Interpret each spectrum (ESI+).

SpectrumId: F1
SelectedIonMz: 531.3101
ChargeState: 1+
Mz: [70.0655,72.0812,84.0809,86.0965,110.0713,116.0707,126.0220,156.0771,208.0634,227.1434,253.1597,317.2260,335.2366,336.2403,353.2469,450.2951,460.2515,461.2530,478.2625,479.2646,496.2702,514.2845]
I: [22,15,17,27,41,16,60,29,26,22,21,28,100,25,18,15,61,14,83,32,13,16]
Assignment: [M+NH4]+ of C26H43NO7S; a weak lead is 7-oxo-taurodeoxycholate, CC(CCC(=O)NCCS(=O)(=O)O)C1CCC2C3C(=O)CC4CC(O)CCC4(C)C3CC(O)C12C or something close to it. Likely class: Steroids and steroid derivatives. Estimated probability 0.51. Observed at 3.0 min.
Possible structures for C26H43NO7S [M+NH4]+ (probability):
7-oxo-taurodeoxycholate, CC(CCC(=O)NCCS(=O)(=O)O)C1CCC2C3C(=O)CC4CC(O)CCC4(C)C3CC(O)C12C (39%)
other (61%)
Assigned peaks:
514.2845 = C26H44NO7S+ loss of NH3
496.2702 = C26H42NO6S+ loss of H2O + NH3
478.2625 = C26H40NO5S+ loss of 2 H2O + NH3
460.2515 = C26H38NO4S+ loss of H9NO3
450.2951 = C26H42O6+•
227.1434 = C16H19O+
208.0634 = C7H14NO4S+
126.0220 = C2H8NO3S+
116.0707 = C5H10NO2+
86.0965 = C5H12N+
84.0809 = C5H10N+
72.0812 = C4H10N+
70.0655 = C4H8N+

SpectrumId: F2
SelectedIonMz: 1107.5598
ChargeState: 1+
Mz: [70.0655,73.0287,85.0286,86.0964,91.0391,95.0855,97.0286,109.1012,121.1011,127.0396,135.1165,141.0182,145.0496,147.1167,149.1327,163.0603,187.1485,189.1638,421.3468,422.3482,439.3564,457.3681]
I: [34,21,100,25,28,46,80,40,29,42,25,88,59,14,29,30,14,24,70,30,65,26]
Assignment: Fragments with one fitting formula: 149.1327 C11H17+, 147.1167 C11H15+, 135.1165 C10H15+, 127.0396 C6H7O3+, 109.1012 C8H13+, 95.0855 C7H11+, 91.0391 C3H7O3+, 86.0964 C5H12N+, 85.0286 C4H5O2+, 73.0287 C3H5O2+, 70.0655 C4H8N+. Formula: undetermined. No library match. Observed at 3.0 min.

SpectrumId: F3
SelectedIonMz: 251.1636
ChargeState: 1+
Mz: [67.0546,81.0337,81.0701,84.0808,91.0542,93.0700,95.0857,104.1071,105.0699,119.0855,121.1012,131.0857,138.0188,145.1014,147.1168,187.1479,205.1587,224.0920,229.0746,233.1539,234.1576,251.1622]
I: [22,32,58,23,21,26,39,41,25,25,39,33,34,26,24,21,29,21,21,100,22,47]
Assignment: Losses from the precursor: H2O to 233.1539, CH2O2 to 205.1587, CH2O2 + H2O to 187.1479. Fragments with one fitting formula: 147.1168 C11H15+, 145.1014 C11H13+, 131.0857 C10H11+, 119.0855 C9H11+, 105.0699 C8H9+, 104.1071 C5H14NO+, 95.0857 C7H11+, 93.0700 C7H9+, 91.0542 C7H7+, 84.0808 C5H10N+, 81.0701 C6H9+, 81.0337 C5H5O+, 67.0546 C5H7+. Formula: undetermined. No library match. Observed at 3.0 min.

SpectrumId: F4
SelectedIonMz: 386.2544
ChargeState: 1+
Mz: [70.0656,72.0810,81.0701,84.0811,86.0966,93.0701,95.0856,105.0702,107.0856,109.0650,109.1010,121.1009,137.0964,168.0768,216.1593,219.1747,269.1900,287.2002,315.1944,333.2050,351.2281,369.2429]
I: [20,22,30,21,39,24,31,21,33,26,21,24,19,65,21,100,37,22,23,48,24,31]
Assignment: Best ion formula, uncertain: C20H36NO6+. This scan alone may not settle the call. Estimated probability 0.87. Observed at 3.0 min.
Assigned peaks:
333.2050 = C20H29O4+ loss of 2 H2O + NH3
315.1944 = C20H27O3+ loss of H9NO3
287.2002 = C19H27O2+ loss of CH9NO4
269.1900 = C19H25O+
219.1747 = C15H23O+
216.1593 = C11H22NO3+
137.0964 = C9H13O+
109.1010 = C8H13+
109.0650 = C7H9O+
107.0856 = C8H11+
105.0702 = C8H9+
95.0856 = C7H11+
93.0701 = C7H9+
81.0701 = C6H9+

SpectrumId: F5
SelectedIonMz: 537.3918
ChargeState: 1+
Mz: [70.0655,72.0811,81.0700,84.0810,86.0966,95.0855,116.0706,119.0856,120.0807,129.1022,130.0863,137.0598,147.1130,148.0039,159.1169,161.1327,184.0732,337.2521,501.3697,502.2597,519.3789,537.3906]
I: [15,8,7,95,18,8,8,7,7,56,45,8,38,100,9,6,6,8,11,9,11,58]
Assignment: [M+H]+ of C30H52N2O6; probably Lys-CA, CC(CCC(=O)NC(CCCCN)C(=O)O)C1CCC2C3C(O)CC4CC(O)CCC4(C)C3CC(O)C12C or a near isomer. Likely class: Steroids and steroid derivatives. Estimated probability 0.80. Observed at 3.0 min.
Possible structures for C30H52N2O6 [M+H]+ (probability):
Lys-CA, CC(CCC(=O)NC(CCCCN)C(=O)O)C1CCC2C3C(O)CC4CC(O)CCC4(C)C3CC(O)C12C (30%)
other (70%)
Assigned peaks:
537.3906 = C30H53N2O6+ (precursor)
519.3789 = C30H51N2O5+ loss of H2O
501.3697 = C30H49N2O4+ loss of 2 H2O
161.1327 = C12H17+
159.1169 = C12H15+
147.1130 = C6H15N2O2+
137.0598 = C8H9O2+
130.0863 = C6H12NO2+
129.1022 = C6H13N2O+
120.0807 = C8H10N+
119.0856 = C9H11+
116.0706 = C5H10NO2+
95.0855 = C7H11+
86.0966 = C5H12N+
84.0810 = C5H10N+
81.0700 = C6H9+
72.0811 = C4H10N+
70.0655 = C4H8N+

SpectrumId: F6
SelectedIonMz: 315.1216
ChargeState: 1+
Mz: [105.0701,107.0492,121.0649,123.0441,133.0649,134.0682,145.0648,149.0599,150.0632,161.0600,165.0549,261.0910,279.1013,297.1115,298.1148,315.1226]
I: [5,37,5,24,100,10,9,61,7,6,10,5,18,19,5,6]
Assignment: [M+H]+ of C18H18O5; a weak lead is 6-Hydroxyenterolactone, O=C1OCC(Cc2cccc(O)c2)C1Cc1cc(O)ccc1O or something close to it. Likely class: Furanoid lignans. Estimated probability 0.52. Observed at 3.0 min.
Possible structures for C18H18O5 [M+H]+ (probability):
5-Hydroxyenterolactone, O=C1OCC(Cc2cccc(O)c2)C1Cc1cc(O)cc(O)c1 (26%)
4'-Hydroxyenterolactone, O=C1OCC(Cc2ccc(O)c(O)c2)C1Cc1cccc(O)c1 (10%)
4-Hydroxyenterolactone, O=C1OCC(Cc2cccc(O)c2)C1Cc1ccc(O)c(O)c1 (8%)
6'-Hydroxyenterolactone, O=C1OCC(Cc2cc(O)ccc2O)C1Cc1cccc(O)c1 (4%)
6-Hydroxyenterolactone, O=C1OCC(Cc2cccc(O)c2)C1Cc1cc(O)ccc1O (4%)
other (48%)
Assigned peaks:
315.1226 = C18H19O5+ (precursor)
297.1115 = C18H17O4+ loss of H2O
279.1013 = C18H15O3+ loss of 2 H2O
261.0910 = C18H13O2+ loss of 3 H2O
165.0549 = C9H9O3+
161.0600 = C10H9O2+
149.0599 = C9H9O2+
145.0648 = C10H9O+
133.0649 = C9H9O+
123.0441 = C7H7O2+
121.0649 = C8H9O+
107.0492 = C7H7O+
105.0701 = C8H9+

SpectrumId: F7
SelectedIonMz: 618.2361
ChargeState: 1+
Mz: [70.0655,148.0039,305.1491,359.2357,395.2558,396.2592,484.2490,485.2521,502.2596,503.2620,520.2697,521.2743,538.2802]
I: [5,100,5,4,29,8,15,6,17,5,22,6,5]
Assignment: [M+Na]+ of C26H45NO10S2; a weak lead is 3-Sulfocholyltaurine, CC(CCC(=O)NCCS(=O)(=O)O)C1CCC2C3C(O)CC4CC(OS(=O)(=O)O)CCC4(C)C3CC(O)C12C or something close to it. Likely class: Steroids and steroid derivatives. Estimated probability 0.52. Observed at 3.0 min.
Possible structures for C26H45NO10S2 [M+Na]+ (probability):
3-Sulfocholyltaurine, CC(CCC(=O)NCCS(=O)(=O)O)C1CCC2C3C(O)CC4CC(OS(=O)(=O)O)CCC4(C)C3CC(O)C12C (14%)
CC(CCC(=O)NCCS(=O)(=O)O)C1CCC2C3C(OS(=O)(=O)O)CC4CC(O)CCC4(C)C3CC(O)C12C (9%)
CC(CCC(=O)NCCS(=O)(=O)O)C1CCC2C3C(OS(=O)(=O)O)C(O)C4CC(O)CCC4(C)C3CCC12C (7%)
other (70%)
Assigned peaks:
538.2802 = C26H45NNaO7S+ loss of SO3
520.2697 = C26H43NNaO6S+ loss of H2O4S
70.0655 = C4H8N+

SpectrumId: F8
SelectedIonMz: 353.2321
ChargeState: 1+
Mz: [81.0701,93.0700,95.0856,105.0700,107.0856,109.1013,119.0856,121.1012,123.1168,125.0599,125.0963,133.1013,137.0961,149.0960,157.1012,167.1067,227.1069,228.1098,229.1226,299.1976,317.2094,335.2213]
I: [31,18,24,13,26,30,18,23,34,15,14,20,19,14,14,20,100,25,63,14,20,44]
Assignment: C20H33O5+; most likely C20H32O5 as [M+H]+. No structure assigned. This scan alone may not settle the call. Estimated probability 0.87. Observed at 3.1 min.
Assigned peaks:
335.2213 = C20H31O4+ loss of H2O
317.2094 = C20H29O3+ loss of 2 H2O
167.1067 = C10H15O2+
157.1012 = C12H13+
149.0960 = C10H13O+
137.0961 = C9H13O+
125.0963 = C8H13O+
125.0599 = C7H9O2+
123.1168 = C9H15+
119.0856 = C9H11+
109.1013 = C8H13+
107.0856 = C8H11+
105.0700 = C8H9+
95.0856 = C7H11+
93.0700 = C7H9+
81.0701 = C6H9+

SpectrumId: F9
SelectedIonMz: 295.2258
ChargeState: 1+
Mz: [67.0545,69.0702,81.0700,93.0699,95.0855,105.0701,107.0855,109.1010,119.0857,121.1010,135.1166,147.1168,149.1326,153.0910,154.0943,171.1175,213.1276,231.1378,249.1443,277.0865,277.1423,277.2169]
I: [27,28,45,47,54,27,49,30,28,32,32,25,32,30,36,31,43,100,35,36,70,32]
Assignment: Fragments with one fitting formula: 149.1326 C11H17+, 147.1168 C11H15+, 135.1166 C10H15+, 119.0857 C9H11+, 109.1010 C8H13+, 107.0855 C8H11+, 105.0701 C8H9+, 95.0855 C7H11+, 93.0699 C7H9+, 81.0700 C6H9+, 69.0702 C5H9+, 67.0545 C5H7+. Formula: undetermined. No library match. Observed at 3.1 min.

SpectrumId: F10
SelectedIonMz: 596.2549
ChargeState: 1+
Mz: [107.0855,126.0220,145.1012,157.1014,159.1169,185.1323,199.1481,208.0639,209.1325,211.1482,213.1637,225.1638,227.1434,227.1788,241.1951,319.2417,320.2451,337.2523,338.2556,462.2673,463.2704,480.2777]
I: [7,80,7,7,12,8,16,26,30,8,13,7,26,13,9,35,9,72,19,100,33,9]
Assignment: [M+H]+ of C26H45NO10S2; a weak lead is 3-Sulfocholyltaurine, CC(CCC(=O)NCCS(=O)(=O)O)C1CCC2C3C(O)CC4CC(OS(=O)(=O)O)CCC4(C)C3CC(O)C12C or something close to it. Likely class: Steroids and steroid derivatives. Estimated probability 0.52. Observed at 3.1 min.
Possible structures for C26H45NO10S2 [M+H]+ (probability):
3-Sulfocholyltaurine, CC(CCC(=O)NCCS(=O)(=O)O)C1CCC2C3C(O)CC4CC(OS(=O)(=O)O)CCC4(C)C3CC(O)C12C (40%)
CC(CCC(=O)NCCS(=O)(=O)O)C1CCC2C3C(OS(=O)(=O)O)CC4CC(O)CCC4(C)C3CC(O)C12C (13%)
CC(CCC(=O)NCCS(=O)(=O)O)C1CCC2C3C(OS(=O)(=O)O)C(O)C4CC(O)CCC4(C)C3CCC12C (6%)
other (41%)
Assigned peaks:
480.2777 = C22H42NO10+
462.2673 = C22H40NO9+
337.2523 = C24H33O+
319.2417 = C24H31+
241.1951 = C18H25+
227.1788 = C17H23+
227.1434 = C16H19O+
225.1638 = C17H21+
213.1637 = C16H21+
211.1482 = C16H19+
209.1325 = C16H17+
208.0639 = C7H14NO4S+
199.1481 = C15H19+
185.1323 = C14H17+
159.1169 = C12H15+
157.1014 = C12H13+
145.1012 = C11H13+
126.0220 = C2H8NO3S+
107.0855 = C8H11+

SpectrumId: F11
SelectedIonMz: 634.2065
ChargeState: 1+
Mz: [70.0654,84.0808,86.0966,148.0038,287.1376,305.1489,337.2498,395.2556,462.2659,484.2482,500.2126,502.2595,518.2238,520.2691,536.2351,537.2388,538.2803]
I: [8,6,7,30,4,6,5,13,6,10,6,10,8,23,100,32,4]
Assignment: Fragments with one fitting formula: 86.0966 C5H12N+, 84.0808 C5H10N+, 70.0654 C4H8N+. Formula: undetermined. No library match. Observed at 3.1 min.

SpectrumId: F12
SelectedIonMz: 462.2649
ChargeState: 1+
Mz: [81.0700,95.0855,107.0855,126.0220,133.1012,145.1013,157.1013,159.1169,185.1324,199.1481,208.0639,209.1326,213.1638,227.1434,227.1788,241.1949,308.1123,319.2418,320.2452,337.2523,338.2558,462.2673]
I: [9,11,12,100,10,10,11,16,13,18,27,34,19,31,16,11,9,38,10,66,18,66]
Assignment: Best ion formula, uncertain: C26H40NO4S+. Possibly formed in the source. Estimated probability 0.64. Observed at 3.1 min.
Assigned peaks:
462.2673 = C26H40NO4S+ (precursor)
337.2523 = C24H33O+
319.2418 = C24H31+
241.1949 = C18H25+
227.1788 = C17H23+
227.1434 = C16H19O+
213.1638 = C16H21+
209.1326 = C16H17+
208.0639 = C7H14NO4S+
199.1481 = C15H19+
185.1324 = C14H17+
159.1169 = C12H15+
157.1013 = C12H13+
145.1013 = C11H13+
126.0220 = C2H8NO3S+
107.0855 = C8H11+
95.0855 = C7H11+
81.0700 = C6H9+

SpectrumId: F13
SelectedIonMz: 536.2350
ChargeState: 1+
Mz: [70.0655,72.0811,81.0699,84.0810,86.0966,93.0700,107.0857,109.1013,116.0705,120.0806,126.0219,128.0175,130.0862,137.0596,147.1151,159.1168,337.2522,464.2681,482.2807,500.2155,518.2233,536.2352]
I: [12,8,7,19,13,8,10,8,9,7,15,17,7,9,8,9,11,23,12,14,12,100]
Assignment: Losses from the precursor: H2O to 518.2233, 2 H2O to 500.2155. Fragments with one fitting formula: 159.1168 C12H15+, 120.0806 C8H10N+, 116.0705 C5H10NO2+, 109.1013 C8H13+, 107.0857 C8H11+, 93.0700 C7H9+, 86.0966 C5H12N+, 84.0810 C5H10N+, 81.0699 C6H9+, 72.0811 C4H10N+, 70.0655 C4H8N+. Formula: undetermined. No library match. Observed at 3.1 min.

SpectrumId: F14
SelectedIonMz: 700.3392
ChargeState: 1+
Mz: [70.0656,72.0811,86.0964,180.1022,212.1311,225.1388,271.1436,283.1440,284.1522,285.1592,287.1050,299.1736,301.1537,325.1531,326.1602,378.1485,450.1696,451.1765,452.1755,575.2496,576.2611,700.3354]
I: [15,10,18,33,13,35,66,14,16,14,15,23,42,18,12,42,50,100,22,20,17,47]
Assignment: Fragments with one fitting formula: 86.0964 C5H12N+, 72.0811 C4H10N+, 70.0656 C4H8N+. Formula: undetermined. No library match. Observed at 3.2 min.

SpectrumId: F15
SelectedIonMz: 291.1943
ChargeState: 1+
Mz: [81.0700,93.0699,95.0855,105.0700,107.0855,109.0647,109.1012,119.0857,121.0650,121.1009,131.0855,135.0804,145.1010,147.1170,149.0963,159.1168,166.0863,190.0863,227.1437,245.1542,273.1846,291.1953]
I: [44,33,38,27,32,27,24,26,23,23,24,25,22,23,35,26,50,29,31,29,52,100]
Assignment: Composition C18H27O3+; not identified further. This scan alone may not settle the call. Estimated probability 0.97. Observed at 3.2 min.
Assigned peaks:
291.1953 = C18H27O3+ (precursor)
273.1846 = C18H25O2+ loss of H2O
245.1542 = C16H21O2+ loss of C2H6O
227.1437 = C16H19O+ loss of C2H8O2
159.1168 = C12H15+
149.0963 = C10H13O+
147.1170 = C11H15+
145.1010 = C11H13+
135.0804 = C9H11O+
131.0855 = C10H11+
121.0650 = C8H9O+
119.0857 = C9H11+
109.1012 = C8H13+
109.0647 = C7H9O+
107.0855 = C8H11+
105.0700 = C8H9+
95.0855 = C7H11+
93.0699 = C7H9+
81.0700 = C6H9+

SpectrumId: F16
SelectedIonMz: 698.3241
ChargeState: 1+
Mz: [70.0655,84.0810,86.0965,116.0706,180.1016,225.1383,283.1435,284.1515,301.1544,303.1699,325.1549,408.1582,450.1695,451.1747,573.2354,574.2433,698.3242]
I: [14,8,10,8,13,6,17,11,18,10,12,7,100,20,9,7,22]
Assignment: C35H48N5O8S+; most likely C35H47N5O8S as [M+H]+. No structure assigned. Likely class: Tetrapyrroles and derivatives. Estimated probability 0.82. Observed at 3.2 min.
Assigned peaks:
698.3242 = C35H48N5O8S+ (precursor)
574.2433 = C33H36NO8+
573.2354 = C28H37N4O7S+
450.1695 = C21H28N3O6S+
408.1582 = C19H26N3O5S+
303.1699 = C17H23N2O3+
180.1016 = C10H14NO2+
116.0706 = C5H10NO2+
86.0965 = C5H12N+
84.0810 = C5H10N+
70.0655 = C4H8N+

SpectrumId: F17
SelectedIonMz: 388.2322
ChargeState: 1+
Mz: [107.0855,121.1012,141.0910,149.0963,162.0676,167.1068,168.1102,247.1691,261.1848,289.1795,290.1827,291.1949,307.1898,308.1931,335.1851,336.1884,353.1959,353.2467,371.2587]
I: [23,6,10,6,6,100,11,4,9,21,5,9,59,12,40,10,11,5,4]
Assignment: C19H34NO7+; most likely C19H30O7 as [M+NH4]+. No structure assigned. Estimated probability 0.77. Observed at 3.2 min.
Assigned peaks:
353.1959 = C19H29O6+ loss of H2O + NH3
335.1851 = C19H27O5+ loss of 2 H2O + NH3
307.1898 = C18H27O4+ loss of CH7NO3
291.1949 = C18H27O3+ loss of CH7NO4
289.1795 = C18H25O3+ loss of CH9NO4
261.1848 = C17H25O2+
247.1691 = C16H23O2+
167.1068 = C10H15O2+
149.0963 = C10H13O+
141.0910 = C8H13O2+
107.0855 = C8H11+

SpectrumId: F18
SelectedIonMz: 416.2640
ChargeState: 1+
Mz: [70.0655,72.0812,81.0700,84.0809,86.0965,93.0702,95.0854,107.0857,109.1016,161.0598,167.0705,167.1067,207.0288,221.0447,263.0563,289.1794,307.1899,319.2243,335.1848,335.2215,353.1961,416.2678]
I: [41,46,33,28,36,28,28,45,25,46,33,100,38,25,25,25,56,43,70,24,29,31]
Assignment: Best ion formula, uncertain: C21H38NO7+. Estimated probability 0.53. Observed at 3.2 min.
Assigned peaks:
416.2678 = C21H38NO7+ (precursor)
353.1961 = C19H29O6+ loss of C2H9NO
335.2215 = C20H31O4+ loss of CH7NO3
335.1848 = C19H27O5+ loss of C2H11NO2
307.1899 = C18H27O4+
289.1794 = C18H25O3+
221.0447 = C11H9O5+
207.0288 = C10H7O5+
167.1067 = C10H15O2+
167.0705 = C9H11O3+
161.0598 = C10H9O2+
109.1016 = C8H13+
107.0857 = C8H11+
95.0854 = C7H11+
93.0702 = C7H9+
86.0965 = C5H12N+
84.0809 = C5H10N+
81.0700 = C6H9+
72.0812 = C4H10N+
70.0655 = C4H8N+

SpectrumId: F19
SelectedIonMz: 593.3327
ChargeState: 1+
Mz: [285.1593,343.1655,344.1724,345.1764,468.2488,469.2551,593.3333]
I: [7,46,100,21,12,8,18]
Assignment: C33H45N4O6+; most likely C33H44N4O6 as [M+H]+. No structure assigned. Likely class: Tetrapyrroles and derivatives. Estimated probability 0.74. Observed at 3.2 min.
Possible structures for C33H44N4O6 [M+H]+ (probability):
CCC1=C(C)C(Cc2[nH]c(C=C3N=C(CC4NC(=O)C(C)C4CC)C(C)=C3CCC(=O)O)c(CCC(=O)O)c2C)NC1=O (in silico) (16%)
other (84%)
Assigned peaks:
593.3333 = C33H45N4O6+ (precursor)
468.2488 = C26H34N3O5+
344.1724 = C19H24N2O4+•
343.1655 = C19H23N2O4+
285.1593 = C17H21N2O2+

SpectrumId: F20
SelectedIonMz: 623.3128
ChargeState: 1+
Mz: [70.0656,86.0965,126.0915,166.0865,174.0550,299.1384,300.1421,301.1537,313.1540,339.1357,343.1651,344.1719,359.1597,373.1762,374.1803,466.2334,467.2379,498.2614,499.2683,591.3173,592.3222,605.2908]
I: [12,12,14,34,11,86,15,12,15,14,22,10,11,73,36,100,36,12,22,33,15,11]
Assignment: Fragments with one fitting formula: 86.0965 C5H12N+, 70.0656 C4H8N+. Formula: undetermined. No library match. Observed at 3.2 min.

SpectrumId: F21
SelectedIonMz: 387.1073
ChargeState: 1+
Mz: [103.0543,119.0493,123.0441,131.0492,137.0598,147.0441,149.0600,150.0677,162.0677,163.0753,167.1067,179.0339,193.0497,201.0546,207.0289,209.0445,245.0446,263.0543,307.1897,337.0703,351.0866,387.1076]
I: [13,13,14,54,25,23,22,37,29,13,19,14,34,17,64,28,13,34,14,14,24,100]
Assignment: [M+H]+ of C20H18O8; probably Cleomiscosin A, COc1cc(C2Oc3c(OC)cc4ccc(=O)oc4c3OC2CO)ccc1O or a near isomer. Likely class: Coumarinolignans. Estimated probability 0.89. Observed at 3.2 min.
Possible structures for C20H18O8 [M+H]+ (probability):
Cleomiscosin B, COc1cc(C2Oc3c(c(OC)cc4ccc(=O)oc34)OC2CO)ccc1O (13%)
Cleomiscosin A, COc1cc(C2Oc3c(OC)cc4ccc(=O)oc4c3OC2CO)ccc1O (12%)
other (75%)
Assigned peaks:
387.1076 = C20H19O8+ (precursor)
351.0866 = C20H15O6+ loss of 2 H2O
337.0703 = C19H13O6+ loss of CH6O2
263.0543 = C13H11O6+
245.0446 = C13H9O5+
209.0445 = C10H9O5+
207.0289 = C10H7O5+
201.0546 = C12H9O3+
193.0497 = C10H9O4+
179.0339 = C9H7O4+
163.0753 = C10H11O2+
162.0677 = C10H10O2+•
150.0677 = C9H10O2+•
149.0600 = C9H9O2+
147.0441 = C9H7O2+
137.0598 = C8H9O2+
131.0492 = C9H7O+
123.0441 = C7H7O2+
119.0493 = C8H7O+
103.0543 = C8H7+

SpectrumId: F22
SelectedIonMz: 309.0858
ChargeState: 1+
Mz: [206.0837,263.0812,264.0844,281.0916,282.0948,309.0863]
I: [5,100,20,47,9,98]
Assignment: [M+H]+ of C17H12N2O4, probably Flazin, O=C(O)c1cc2c([nH]c3ccccc32)c(-c2ccc(CO)o2)n1. Estimated probability 0.75. Observed at 3.2 min.
Possible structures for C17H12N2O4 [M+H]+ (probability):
Flazin, O=C(O)c1cc2c([nH]c3ccccc32)c(-c2ccc(CO)o2)n1 (75%)
other (25%)
Assigned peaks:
309.0863 = C17H13N2O4+ (precursor)
281.0916 = C16H13N2O3+ loss of CO
263.0812 = C16H11N2O2+ loss of CH2O2

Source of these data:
Organism: Mus musculus
Acquired on: Q Exactive
Preparation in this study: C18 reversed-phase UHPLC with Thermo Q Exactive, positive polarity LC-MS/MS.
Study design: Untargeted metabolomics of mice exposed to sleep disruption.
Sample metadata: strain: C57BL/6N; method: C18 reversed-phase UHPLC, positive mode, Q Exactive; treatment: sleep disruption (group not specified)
Dataset: ONR MouseStudy
